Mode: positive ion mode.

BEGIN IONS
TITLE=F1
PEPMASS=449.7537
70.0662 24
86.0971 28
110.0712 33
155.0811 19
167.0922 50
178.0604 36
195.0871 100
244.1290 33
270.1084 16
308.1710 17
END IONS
Low-mass fragments fit 155.0811 C7H11N2O2+, 110.0712 C5H8N3+. Often a marker: 110.0712 (histidine immonium); isomers are possible. RT 3.0 min.

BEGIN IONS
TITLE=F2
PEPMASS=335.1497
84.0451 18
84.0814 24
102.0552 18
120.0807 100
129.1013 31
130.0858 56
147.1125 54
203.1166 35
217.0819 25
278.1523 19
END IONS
Low-mass fragments fit 147.1125 C6H15N2O2+, 102.0552 C4H8NO2+. RT 2.4 min.

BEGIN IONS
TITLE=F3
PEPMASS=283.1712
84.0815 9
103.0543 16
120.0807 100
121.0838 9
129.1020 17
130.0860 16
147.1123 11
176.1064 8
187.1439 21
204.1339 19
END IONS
Low-mass fragments fit 103.0543 C8H7+. RT 2.7 min.

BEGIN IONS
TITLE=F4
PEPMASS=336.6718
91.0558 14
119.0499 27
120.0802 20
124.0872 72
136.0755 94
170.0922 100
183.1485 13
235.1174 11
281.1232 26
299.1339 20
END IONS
Low-mass fragments fit 136.0755 C8H10NO+. Often a marker: 136.0755 (tyrosine immonium); isomers are possible. RT 2.2 min.

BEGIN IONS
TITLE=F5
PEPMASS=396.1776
102.0550 12 C4H8NO2+
120.0802 100
121.0847 11
136.0749 5 C8H10NO+
185.0869 4
186.0952 7
187.1073 4
213.0873 11 C9H13N2O4+
231.0981 11 C9H15N2O5+
249.1218 23
END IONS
Tentatively Phe-Glu-Thr, CC(O)C(NC(=O)C(CCC(=O)O)NC(=O)C(N)Cc1ccccc1)C(=O)O or a related isomer (C18H25N3O7, [M+H]+). RT 1.3 min.
Ranked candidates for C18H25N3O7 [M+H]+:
- 40% Phe-Glu-Thr, CC(O)C(NC(=O)C(CCC(=O)O)NC(=O)C(N)Cc1ccccc1)C(=O)O
- 20% Glu-Phe-Thr, CC(O)C(NC(=O)C(Cc1ccccc1)NC(=O)C(N)CCC(=O)O)C(=O)O
- 40% none of these

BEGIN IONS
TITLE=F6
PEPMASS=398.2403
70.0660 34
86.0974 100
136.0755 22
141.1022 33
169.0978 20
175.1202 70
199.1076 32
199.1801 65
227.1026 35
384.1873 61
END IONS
Low-mass fragments fit 141.1022 C7H13N2O+, 136.0755 C8H10NO+. Often a marker: 136.0755 (tyrosine immonium); isomers are possible. RT 2.7 min.

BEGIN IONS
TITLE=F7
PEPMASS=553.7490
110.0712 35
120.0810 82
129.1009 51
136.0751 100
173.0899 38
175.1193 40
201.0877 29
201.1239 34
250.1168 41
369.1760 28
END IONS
Low-mass fragments fit 110.0712 C5H8N3+. Often a marker: 110.0712 (histidine immonium); isomers are possible. RT 2.9 min.

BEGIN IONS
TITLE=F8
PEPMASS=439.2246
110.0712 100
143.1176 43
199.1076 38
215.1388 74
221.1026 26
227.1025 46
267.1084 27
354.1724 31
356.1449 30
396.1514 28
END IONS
Low-mass fragments fit 143.1176 C7H15N2O+, 110.0712 C5H8N3+. Often a marker: 110.0712 (histidine immonium); isomers are possible. RT 2.3 min.

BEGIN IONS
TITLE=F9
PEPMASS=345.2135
72.0812 16 C4H10N+
86.0963 49 C5H12N+
110.0716 24 C5H8N3+
118.0867 15 C5H12NO2+
136.0753 35 C8H10NO+
141.1018 52 C7H13N2O+
155.1172 100 C8H15N2O+
183.1122 34 C9H15N2O2+
200.1389 90 C9H18N3O2+
303.1450 52
END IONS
C15H29N4O5+; most likely C15H28N4O5 as [M+H]+. No structure assigned. This scan alone may not settle the call. RT 2.2 min.
Ranked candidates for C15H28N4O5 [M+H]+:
- 13% Asn-Leu-Val, CC(C)CC(NC(=O)C(N)CC(N)=O)C(=O)NC(C(=O)O)C(C)C
- 10% Asn-Ile-Val, CCC(C)C(NC(=O)C(N)CC(N)=O)C(=O)NC(C(=O)O)C(C)C
- 77% none of these

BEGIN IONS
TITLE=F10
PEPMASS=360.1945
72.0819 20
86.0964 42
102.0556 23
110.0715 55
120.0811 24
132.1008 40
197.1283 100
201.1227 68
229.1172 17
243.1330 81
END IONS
Low-mass fragments fit 86.0964 C5H12N+. Often a marker: 86.0964 (leucine or isoleucine immonium); isomers are possible. RT 2.7 min.

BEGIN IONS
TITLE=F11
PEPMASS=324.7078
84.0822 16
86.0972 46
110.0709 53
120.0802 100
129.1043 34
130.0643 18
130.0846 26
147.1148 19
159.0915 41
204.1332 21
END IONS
Low-mass fragments fit 110.0709 C5H8N3+. Often a marker: 110.0709 (histidine immonium); isomers are possible. RT 3.0 min.

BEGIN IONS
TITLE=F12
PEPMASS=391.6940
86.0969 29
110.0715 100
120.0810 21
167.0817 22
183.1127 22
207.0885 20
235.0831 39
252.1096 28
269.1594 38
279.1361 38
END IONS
Low-mass fragments fit 167.0817 C8H11N2O2+, 86.0969 C5H12N+. Often a marker: 86.0969 (leucine or isoleucine immonium); isomers are possible. RT 2.7 min.

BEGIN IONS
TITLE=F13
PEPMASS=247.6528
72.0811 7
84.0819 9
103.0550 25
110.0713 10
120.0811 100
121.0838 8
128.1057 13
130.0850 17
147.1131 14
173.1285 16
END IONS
Unknown. RT 1.5 min.

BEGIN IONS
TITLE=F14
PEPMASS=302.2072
70.0663 8
86.0968 100 C5H12N+
110.0701 14
129.0990 8
136.0796 8
157.1329 78 C8H17N2O+
158.0907 9
170.0585 9
175.1189 10
231.1662 8
END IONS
C14H28N3O4+; most likely C14H27N3O4 as [M+H]+. No structure assigned. This scan alone may not settle the call. RT 2.3 min.
Ranked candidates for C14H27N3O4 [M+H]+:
- 11% Ala-Leu-Val, CC(C)CC(NC(=O)C(C)N)C(=O)NC(C(=O)O)C(C)C
- 10% Ala-Ile-Val, CCC(C)C(NC(=O)C(C)N)C(=O)NC(C(=O)O)C(C)C
- 3% Leu-Ala-Val, CC(C)CC(N)C(=O)NC(C)C(=O)NC(C(=O)O)C(C)C
- 76% none of these

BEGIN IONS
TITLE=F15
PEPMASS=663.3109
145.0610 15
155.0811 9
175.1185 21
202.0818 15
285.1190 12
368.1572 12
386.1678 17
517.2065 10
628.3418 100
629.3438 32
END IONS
Low-mass fragments fit 155.0811 C7H11N2O2+, 145.0610 C5H9N2O3+. RT 3.0 min.

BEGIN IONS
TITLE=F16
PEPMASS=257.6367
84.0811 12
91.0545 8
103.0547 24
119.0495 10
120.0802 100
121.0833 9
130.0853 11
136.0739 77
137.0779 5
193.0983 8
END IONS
Unassigned. RT 1.7 min.

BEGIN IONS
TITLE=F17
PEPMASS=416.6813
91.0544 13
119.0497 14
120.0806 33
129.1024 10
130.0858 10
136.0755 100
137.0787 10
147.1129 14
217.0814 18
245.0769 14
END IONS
Low-mass fragments fit 147.1129 C6H15N2O2+, 136.0755 C8H10NO+, 130.0858 C6H12NO2+, 91.0544 C7H7+. Often a marker: 136.0755 (tyrosine immonium); isomers are possible. RT 2.8 min.

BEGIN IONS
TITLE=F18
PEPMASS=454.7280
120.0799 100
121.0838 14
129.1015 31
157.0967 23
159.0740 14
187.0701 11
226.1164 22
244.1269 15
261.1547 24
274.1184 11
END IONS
Low-mass fragments fit 157.0967 C7H13N2O2+. RT 1.8 min.

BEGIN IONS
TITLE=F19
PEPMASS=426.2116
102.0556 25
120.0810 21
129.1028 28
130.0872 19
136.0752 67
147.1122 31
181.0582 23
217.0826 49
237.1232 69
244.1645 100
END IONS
Low-mass fragments fit 147.1122 C6H15N2O2+, 136.0752 C8H10NO+. Often a marker: 136.0752 (tyrosine immonium); isomers are possible. RT 2.5 min.

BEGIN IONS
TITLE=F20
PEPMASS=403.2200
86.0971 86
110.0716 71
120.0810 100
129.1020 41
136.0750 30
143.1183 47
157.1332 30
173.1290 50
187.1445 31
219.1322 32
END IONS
Low-mass fragments fit 157.1332 C8H17N2O+, 143.1183 C7H15N2O+. RT 2.8 min.

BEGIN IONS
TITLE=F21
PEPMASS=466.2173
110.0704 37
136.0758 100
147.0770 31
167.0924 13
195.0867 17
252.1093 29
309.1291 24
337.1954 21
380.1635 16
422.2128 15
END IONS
Low-mass fragments fit 167.0924 C7H11N4O+, 136.0758 C8H10NO+, 110.0704 C5H8N3+. Often a marker: 136.0758 (tyrosine immonium), 110.0704 (histidine immonium); isomers are possible. RT 2.2 min.

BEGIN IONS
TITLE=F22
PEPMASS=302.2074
70.0665 12
72.0821 32
84.0821 12
86.0980 30
120.0802 14
129.1020 10
136.0746 12 C8H10NO+
143.1168 100 C7H15N2O+
175.1181 10
201.1217 10
END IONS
C14H28N3O4+; most likely C14H27N3O4 as [M+H]+. No structure assigned. This scan alone may not settle the call. RT 2.5 min.
Ranked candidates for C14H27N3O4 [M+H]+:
- 11% Ala-Leu-Val, CC(C)CC(NC(=O)C(C)N)C(=O)NC(C(=O)O)C(C)C
- 10% Ala-Ile-Val, CCC(C)C(NC(=O)C(C)N)C(=O)NC(C(=O)O)C(C)C
- 3% Leu-Ala-Val, CC(C)CC(N)C(=O)NC(C)C(=O)NC(C(=O)O)C(C)C
- 76% none of these

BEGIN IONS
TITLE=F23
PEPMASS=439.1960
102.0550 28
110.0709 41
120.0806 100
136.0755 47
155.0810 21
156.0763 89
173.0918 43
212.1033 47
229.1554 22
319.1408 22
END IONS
Low-mass fragments fit 173.0918 C7H13N2O3+, 156.0763 C6H10N3O2+, 155.0810 C7H11N2O2+, 136.0755 C8H10NO+, 110.0709 C5H8N3+, 102.0550 C4H8NO2+. Often a marker: 136.0755 (tyrosine immonium), 110.0709 (histidine immonium); isomers are possible. RT 2.8 min.

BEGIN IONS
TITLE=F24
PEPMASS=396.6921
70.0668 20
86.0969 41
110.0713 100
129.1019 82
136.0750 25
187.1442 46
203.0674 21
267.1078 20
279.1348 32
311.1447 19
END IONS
Low-mass fragments fit 110.0713 C5H8N3+, 86.0969 C5H12N+. Often a marker: 110.0713 (histidine immonium), 86.0969 (leucine or isoleucine immonium); isomers are possible. RT 2.5 min.

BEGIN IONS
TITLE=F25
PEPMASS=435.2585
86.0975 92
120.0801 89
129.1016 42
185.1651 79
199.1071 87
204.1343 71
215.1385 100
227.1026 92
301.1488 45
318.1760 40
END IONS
Unknown. RT 2.9 min.

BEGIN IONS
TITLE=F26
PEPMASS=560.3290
86.0969 21 C5H12N+
185.1646 100 C10H21N2O+
186.1675 13
197.1279 20 C10H17N2O2+
213.1594 91 C11H21N2O2+
215.1387 46 C10H19N2O3+
229.1183 17 C10H17N2O4+
243.1338 17 C11H19N2O4+
342.2024 63 C16H28N3O5+
343.2052 13
END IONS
Tentatively CCC(C)C(NC(=O)C(NC(=O)C(CC(C)C)NC(=O)C(N)CCC(=O)O)C(C)C)C(=O)NC(CO)C(=O)O or a related isomer (C25H45N5O9, [M+H]+). RT 2.9 min.

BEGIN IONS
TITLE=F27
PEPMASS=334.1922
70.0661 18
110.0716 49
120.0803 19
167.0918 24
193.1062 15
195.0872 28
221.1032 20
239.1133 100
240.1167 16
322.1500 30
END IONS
Not annotated. RT 2.7 min.

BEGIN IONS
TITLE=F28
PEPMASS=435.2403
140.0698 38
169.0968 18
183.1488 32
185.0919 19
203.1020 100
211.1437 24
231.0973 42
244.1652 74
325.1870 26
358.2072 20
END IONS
Probably not a sample metabolite as such: magnesium adduct ion, MgC15H38N3O8Na+. RT 2.2 min.

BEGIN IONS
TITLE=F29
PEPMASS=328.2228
70.0665 14
84.0806 10 C5H10N+
86.0970 14 C5H12N+
110.0711 14 C5H8N3+
120.0810 17
129.1020 14
136.0752 42 C8H10NO+
183.1495 11 C10H19N2O+
215.1374 13
229.1543 100 C11H21N2O3+ (C5H9NO lost)
END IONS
C16H30N3O4+; most likely C16H29N3O4 as [M+H]+. No structure assigned. RT 2.6 min.
Ranked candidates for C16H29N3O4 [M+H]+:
- 15% Diprotin B, CC(C)CC(NC(=O)C1CCCN1C(=O)C(N)C(C)C)C(=O)O
- 11% CCC(C)C(NC(=O)C1CCCN1C(=O)C(N)C(C)C)C(=O)O
- 74% none of these

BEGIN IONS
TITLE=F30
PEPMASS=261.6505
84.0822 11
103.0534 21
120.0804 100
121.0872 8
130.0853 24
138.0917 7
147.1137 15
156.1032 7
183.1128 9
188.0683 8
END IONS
Unassigned. RT 1.6 min.

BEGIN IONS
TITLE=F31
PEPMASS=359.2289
86.0977 100
110.0701 23
120.0797 23
141.1022 52 C7H13N2O+
155.1170 66 C8H15N2O+
159.0913 26 C10H11N2+
166.0845 23 C7H10N4O+•
183.1121 61 C9H15N2O2+
200.1383 77 C9H18N3O2+
201.1234 37 C9H17N2O3+
END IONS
Ion formula C16H31N4O5+; adduct and structure open. Class: Polypeptides. RT 3.0 min.

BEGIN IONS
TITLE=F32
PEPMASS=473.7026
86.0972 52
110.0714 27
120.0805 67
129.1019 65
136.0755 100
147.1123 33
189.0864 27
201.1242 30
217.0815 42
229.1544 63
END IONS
Low-mass fragments fit 147.1123 C6H15N2O2+, 136.0755 C8H10NO+, 110.0714 C5H8N3+. Often a marker: 136.0755 (tyrosine immonium), 110.0714 (histidine immonium); isomers are possible. RT 3.0 min.

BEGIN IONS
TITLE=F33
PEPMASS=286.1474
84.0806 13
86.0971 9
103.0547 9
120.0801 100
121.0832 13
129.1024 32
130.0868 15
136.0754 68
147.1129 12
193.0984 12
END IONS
Low-mass fragments fit 147.1129 C6H15N2O2+, 136.0754 C8H10NO+, 130.0868 C6H12NO2+, 84.0806 C5H10N+. Often a marker: 136.0754 (tyrosine immonium); isomers are possible. RT 2.2 min.

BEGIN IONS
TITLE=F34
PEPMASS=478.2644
70.0662 30
86.0969 58 C5H12N+
143.1171 100 C7H15N2O+
175.1180 71 C6H15N4O2+
270.1089 78 C11H16N3O5+
272.1245 38 C11H18N3O5+
341.1808 31 C15H25N4O5+
393.2112 73 C19H29N4O5+ (C4H7NO lost)
393.7135 32
417.2450 28
END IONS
C23H36N5O6+; most likely C23H35N5O6 as [M+H]+. No structure assigned. This scan alone may not settle the call. RT 3.1 min.
Ranked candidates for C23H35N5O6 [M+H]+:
- 10% CC(C)CC(NC(=O)C(CCC(N)=O)NC(=O)C(C)NC(=O)C(N)Cc1ccccc1)C(=O)O (in silico)
- 90% none of these

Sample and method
Sample origin: Mus musculus
Acquired on: impact
Preparation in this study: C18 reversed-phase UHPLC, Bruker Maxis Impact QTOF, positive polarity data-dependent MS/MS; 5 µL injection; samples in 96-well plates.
Method: C18 RP-UHPLC, Bruker Maxis Impact, positive mode LC-MS/MS
